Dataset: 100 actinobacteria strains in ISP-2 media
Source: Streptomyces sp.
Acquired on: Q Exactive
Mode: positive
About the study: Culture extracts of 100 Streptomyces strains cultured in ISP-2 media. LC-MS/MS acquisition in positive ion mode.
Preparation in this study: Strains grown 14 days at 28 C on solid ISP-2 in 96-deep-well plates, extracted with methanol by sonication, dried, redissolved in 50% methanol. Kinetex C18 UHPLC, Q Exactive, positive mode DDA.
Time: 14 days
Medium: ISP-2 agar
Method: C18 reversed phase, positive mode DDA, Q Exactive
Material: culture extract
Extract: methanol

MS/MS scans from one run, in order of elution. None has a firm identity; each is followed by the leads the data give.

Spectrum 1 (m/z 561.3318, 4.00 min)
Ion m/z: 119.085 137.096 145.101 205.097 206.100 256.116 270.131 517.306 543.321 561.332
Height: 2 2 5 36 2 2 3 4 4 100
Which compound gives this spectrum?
Tentative composition C34H45N2O5+. (p = 0.84).
Peak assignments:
m/z 561.332 precursor
m/z 543.321 C34H43N2O4+ (loss of H2O)
m/z 517.306 C32H41N2O4+ (loss of C2H4O)
m/z 205.097 C11H13N2O2+
m/z 145.101 C11H13+
m/z 137.096 C9H13O+
m/z 119.085 C9H11+

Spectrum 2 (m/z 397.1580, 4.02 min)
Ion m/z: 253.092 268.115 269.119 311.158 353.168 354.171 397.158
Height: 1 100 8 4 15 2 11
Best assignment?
Tentative composition C22H25N2O3S+. Another ion of the same compound would help confirm this. (p = 0.81).
Peak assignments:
m/z 397.158 precursor
m/z 353.168 C21H25N2OS+ (loss of CO2)
m/z 268.115 C17H18NS+

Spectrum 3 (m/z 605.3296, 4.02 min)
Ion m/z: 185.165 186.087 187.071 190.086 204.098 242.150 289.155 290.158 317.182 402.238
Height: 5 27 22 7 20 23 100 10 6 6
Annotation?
Tentative composition C29H45N6O8+. (p = 0.60).
Peak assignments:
m/z 402.238 C22H32N3O4+
m/z 317.182 C13H25N4O5+
m/z 289.155 C16H21N2O3+
m/z 242.150 C11H20N3O3+
m/z 204.098 C7H14N3O4+
m/z 190.086 C11H12NO2+
m/z 187.071 C7H11N2O4+
m/z 186.087 C7H12N3O3+
m/z 185.165 C10H21N2O+

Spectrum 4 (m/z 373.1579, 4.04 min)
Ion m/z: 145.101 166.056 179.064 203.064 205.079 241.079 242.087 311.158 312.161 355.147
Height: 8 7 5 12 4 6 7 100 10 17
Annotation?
Tentative composition C20H25N2O3S+. (p = 0.60).
Peak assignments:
m/z 355.147 C20H23N2O2S+ (loss of H2O)
m/z 311.158 C19H23N2S+ (loss of CH2O3)
m/z 241.079 C14H13N2S+
m/z 205.079 C11H13N2S+
m/z 203.064 C11H11N2S+
m/z 179.064 C9H11N2S+
m/z 145.101 C11H13+

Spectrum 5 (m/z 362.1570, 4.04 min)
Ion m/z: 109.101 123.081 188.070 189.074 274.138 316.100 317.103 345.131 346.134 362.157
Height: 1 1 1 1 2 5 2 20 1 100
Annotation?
Tentative composition C17H25NNaO6+. Another ion of the same compound would help confirm this. (p = 0.79).
Peak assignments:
m/z 362.157 precursor
m/z 345.131 C17H22NaO6+ (loss of NH3)
m/z 189.074 C6H14NaO5+
m/z 188.070 C11H10NO2+
m/z 123.081 C8H11O+

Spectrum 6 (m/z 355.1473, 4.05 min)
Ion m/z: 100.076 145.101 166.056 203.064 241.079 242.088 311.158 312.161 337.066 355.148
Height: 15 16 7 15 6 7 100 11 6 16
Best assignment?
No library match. Ranked ion formulas (unconfirmed): C20H23N2O2S+, score 0.56. Top candidate: [M+H]+ of C20H22N2O2S. Assuming C20H23N2O2S+: main product ions: 311.158 C19H23N2S+, 241.079 C14H13N2S+, 203.064 C11H11N2S+, 145.101 C11H13+, 100.076 C5H10NO+. Precursor loses CO2 to 311.158.

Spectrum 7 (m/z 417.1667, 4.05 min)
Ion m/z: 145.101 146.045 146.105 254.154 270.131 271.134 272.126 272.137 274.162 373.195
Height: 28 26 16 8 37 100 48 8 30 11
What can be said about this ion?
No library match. Ranked ion formulas (unconfirmed): C22H29N2O2S2+, score 0.35. By mass alone: 145.101 C11H13+.

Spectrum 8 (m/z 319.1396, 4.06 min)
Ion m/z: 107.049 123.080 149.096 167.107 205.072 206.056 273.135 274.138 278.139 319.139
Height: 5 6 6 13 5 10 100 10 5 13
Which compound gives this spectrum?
C15H19N4O4+; most likely C15H18N4O4 as [M+H]+. No structure assigned. Class: Carboxylic acids and derivatives. (p = 0.84).
Peak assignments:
m/z 319.139 precursor
m/z 273.135 C14H17N4O2+ (loss of CH2O2)
m/z 206.056 C9H8N3O3+
m/z 205.072 C9H9N4O2+
m/z 167.107 C10H15O2+
m/z 149.096 C10H13O+
m/z 123.080 C8H11O+
m/z 107.049 C7H7O+
